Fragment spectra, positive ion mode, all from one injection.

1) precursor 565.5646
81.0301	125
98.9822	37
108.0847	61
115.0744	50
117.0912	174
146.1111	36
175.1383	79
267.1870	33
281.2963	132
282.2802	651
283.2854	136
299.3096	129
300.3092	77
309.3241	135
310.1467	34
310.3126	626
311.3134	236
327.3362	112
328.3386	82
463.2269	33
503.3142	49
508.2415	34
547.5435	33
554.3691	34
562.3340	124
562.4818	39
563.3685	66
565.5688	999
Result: Ion formula C36H73N2O2+; adduct and structure open. A better scan would help confirm this. It comes off at 542 s.

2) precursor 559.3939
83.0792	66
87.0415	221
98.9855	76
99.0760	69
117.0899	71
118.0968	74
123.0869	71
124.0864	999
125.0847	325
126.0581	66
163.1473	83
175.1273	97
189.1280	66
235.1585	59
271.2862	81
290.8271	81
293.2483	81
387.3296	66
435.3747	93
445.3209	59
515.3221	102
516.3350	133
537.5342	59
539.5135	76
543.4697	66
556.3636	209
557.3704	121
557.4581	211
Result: Small ions: 163.1473 C12H19+, 124.0864 C6H10N3+, 118.0968 C4H12N3O+. It comes off at 560 s.

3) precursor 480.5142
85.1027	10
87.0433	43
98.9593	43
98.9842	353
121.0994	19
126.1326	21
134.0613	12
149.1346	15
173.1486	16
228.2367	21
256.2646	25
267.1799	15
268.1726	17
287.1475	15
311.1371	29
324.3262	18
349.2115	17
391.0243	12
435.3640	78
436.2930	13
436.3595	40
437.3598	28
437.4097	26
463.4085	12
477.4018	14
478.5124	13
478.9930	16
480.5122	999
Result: Ion formula probably C32H66NO+. A better scan would help confirm this. It comes off at 574 s.

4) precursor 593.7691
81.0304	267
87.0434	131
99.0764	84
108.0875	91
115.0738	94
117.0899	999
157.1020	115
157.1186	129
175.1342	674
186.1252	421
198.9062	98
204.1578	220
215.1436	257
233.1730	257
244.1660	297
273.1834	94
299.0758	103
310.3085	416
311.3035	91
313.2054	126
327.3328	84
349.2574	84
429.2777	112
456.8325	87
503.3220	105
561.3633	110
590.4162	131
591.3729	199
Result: Small ions: 87.0434 C4H7O2+. It comes off at 559 s.

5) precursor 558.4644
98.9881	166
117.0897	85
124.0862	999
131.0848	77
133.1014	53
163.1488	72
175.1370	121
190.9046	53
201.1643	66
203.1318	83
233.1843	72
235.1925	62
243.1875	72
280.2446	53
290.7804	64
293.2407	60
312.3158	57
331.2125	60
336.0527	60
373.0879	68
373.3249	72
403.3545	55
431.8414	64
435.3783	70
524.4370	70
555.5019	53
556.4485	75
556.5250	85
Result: Small ions: 163.1488 C12H19+, 133.1014 C10H13+, 131.0848 C10H11+, 124.0862 C6H10N3+. It comes off at 547 s.

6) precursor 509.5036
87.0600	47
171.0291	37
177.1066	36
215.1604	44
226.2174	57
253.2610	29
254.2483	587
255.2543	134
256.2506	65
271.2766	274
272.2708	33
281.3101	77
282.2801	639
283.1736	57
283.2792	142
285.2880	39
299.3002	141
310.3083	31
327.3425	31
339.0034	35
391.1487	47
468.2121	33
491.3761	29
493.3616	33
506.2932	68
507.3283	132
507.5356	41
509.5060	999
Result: Ion formula probably C32H65N2O2+. (p = 0.58). It comes off at 584 s.
Assigned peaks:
  m/z 226.2174 C14H28NO+
  m/z 254.2483 C16H32NO+
  m/z 282.2801 C18H36NO+
  m/z 285.2880 C17H37N2O+
  m/z 310.3083 C20H40NO+
  m/z 509.5060 C32H65N2O2+ precursor
Candidates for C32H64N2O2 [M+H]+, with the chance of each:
  N-[2-(tetradecanoylamino)ethyl]hexadecanamide, CCCCCCCCCCCCCCCC(=O)NCCNC(=O)CCCCCCCCCCCCC (0.14)
  N-[4-(tetradecanoylamino)butyl]tetradecanamide, CCCCCCCCCCCCCC(=O)NCCCCNC(=O)CCCCCCCCCCCCC (0.04)
  other (0.82)

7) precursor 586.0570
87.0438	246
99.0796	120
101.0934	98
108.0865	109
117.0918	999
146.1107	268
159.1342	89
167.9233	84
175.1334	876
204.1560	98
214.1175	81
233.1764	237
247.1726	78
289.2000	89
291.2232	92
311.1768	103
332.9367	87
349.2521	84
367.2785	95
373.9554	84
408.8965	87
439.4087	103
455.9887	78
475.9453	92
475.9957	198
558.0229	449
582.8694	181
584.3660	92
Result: Precursor loses C2H4 to 558.0229. Small ions: 87.0438 C4H7O2+. It comes off at 561 s.

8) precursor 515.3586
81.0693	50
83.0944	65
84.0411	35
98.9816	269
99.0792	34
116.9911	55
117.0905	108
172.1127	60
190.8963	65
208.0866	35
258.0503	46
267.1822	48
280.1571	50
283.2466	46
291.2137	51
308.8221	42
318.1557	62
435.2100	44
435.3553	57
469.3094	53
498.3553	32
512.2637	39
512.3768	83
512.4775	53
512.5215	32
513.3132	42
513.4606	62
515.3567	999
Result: Small ions: 172.1127 C12H14N+, 81.0693 C6H9+. It comes off at 576 s.

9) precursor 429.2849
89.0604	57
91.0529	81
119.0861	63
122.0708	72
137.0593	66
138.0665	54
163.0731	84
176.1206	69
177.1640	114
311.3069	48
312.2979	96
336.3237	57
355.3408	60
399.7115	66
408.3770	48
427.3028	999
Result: Small ions: 122.0708 C6H8N3+, 119.0861 C9H11+, 89.0604 C4H9O2+. It comes off at 587 s.

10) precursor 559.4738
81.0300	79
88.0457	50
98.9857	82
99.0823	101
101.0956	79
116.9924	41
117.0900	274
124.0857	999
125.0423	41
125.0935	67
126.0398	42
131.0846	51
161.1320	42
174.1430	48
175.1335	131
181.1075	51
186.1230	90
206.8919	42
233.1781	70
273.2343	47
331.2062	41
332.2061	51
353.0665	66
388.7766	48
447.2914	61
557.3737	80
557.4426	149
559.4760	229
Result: Ion formula probably C36H63O4+. A better scan would help confirm this. Much of the strong signal is not assigned to this ion. It comes off at 539 s.

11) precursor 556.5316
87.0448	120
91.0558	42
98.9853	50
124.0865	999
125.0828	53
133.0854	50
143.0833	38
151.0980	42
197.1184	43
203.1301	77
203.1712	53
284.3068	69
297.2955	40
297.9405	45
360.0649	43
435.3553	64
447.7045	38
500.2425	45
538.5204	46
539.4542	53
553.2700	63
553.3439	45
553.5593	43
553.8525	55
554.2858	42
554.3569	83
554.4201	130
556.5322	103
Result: Ion formula C34H70NO4+; adduct and structure open. A better scan would help confirm this. Much of the strong signal is not assigned to this ion. It comes off at 565 s.

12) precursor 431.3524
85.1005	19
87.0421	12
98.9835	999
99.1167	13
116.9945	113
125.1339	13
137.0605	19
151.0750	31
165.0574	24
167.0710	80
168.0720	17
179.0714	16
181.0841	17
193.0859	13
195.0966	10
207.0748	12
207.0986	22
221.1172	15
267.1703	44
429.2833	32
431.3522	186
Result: Ion formula probably C28H47O3+. A better scan would help confirm this. Much of the strong signal is not assigned to this ion. It comes off at 557 s.

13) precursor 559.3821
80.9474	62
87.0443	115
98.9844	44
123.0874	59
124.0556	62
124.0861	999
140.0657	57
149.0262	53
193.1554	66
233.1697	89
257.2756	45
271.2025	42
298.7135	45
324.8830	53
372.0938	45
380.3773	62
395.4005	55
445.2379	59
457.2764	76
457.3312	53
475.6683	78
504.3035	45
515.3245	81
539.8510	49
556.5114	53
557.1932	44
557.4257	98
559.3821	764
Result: Small ions: 124.0861 C6H10N3+, 87.0443 C4H7O2+. It comes off at 585 s.

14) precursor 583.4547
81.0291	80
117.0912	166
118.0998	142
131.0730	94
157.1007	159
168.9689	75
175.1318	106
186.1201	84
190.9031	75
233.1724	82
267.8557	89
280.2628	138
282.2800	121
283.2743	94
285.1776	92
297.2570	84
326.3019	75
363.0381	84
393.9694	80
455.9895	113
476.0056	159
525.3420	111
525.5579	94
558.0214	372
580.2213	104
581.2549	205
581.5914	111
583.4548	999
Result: Small ions: 157.1007 C12H13+, 117.0912 C6H13O2+. It comes off at 554 s.

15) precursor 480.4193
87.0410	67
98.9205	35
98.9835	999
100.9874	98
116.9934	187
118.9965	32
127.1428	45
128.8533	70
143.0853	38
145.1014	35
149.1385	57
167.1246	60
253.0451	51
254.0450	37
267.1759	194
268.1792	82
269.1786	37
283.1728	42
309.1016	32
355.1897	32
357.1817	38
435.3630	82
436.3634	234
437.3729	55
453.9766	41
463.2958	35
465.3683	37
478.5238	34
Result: C26H59NO4P+; most likely C26H55O4P as [M+NH4]+. No structure assigned. Likely class: Organic phosphoric acids and derivatives. A better scan would help confirm this. (p = 0.75). It comes off at 537 s.
Assigned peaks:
  m/z 98.9835 H4O4P+
  m/z 437.3729 C24H54O4P+
Candidates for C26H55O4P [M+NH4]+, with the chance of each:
  didodecyl ethyl phosphate, CCCCCCCCCCCCOP(=O)(OCC)OCCCCCCCCCCCC (0.26)
  other (0.74)

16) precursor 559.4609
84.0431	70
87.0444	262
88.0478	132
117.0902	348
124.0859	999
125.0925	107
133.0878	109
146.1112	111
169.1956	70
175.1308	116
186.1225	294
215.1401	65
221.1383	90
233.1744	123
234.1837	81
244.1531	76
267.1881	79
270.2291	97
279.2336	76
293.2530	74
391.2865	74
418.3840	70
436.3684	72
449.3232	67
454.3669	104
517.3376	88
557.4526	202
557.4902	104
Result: Small ions: 169.1956 C12H25+, 124.0859 C6H10N3+, 87.0444 C4H7O2+. It comes off at 541 s.

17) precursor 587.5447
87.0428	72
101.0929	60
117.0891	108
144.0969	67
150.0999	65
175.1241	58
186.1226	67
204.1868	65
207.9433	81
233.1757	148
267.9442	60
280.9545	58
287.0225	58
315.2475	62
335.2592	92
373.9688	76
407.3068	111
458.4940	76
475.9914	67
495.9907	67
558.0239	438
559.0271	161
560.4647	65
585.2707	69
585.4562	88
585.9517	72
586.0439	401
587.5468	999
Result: Ion formula probably C36H72N2NaO2+. This ion alone may not settle the call. It comes off at 545 s.

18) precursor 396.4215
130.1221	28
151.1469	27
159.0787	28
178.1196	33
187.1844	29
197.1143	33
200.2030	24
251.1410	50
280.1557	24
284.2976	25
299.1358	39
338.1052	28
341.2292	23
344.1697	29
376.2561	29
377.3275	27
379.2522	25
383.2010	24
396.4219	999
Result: Ion formula probably C26H54NO+. A better scan would help confirm this. It comes off at 569 s.

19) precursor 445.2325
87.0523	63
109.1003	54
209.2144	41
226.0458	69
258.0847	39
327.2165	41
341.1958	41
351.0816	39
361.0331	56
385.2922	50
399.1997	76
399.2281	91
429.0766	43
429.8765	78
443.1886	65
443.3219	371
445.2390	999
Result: Precursor loses CH2O2 to 399.2281. Small ions: 109.1003 C8H13+. It comes off at 588 s.

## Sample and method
Sample origin: Homo sapiens
Instrument: maXis impact HD
Preparation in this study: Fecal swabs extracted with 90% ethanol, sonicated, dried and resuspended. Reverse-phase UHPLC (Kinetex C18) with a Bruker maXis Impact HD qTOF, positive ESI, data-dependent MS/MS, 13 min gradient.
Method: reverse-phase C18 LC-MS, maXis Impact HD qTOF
Material: stool (fecal swab)
Extract: 90% ethanol-water
Title: American Gut Phase 1 - Metabolomics
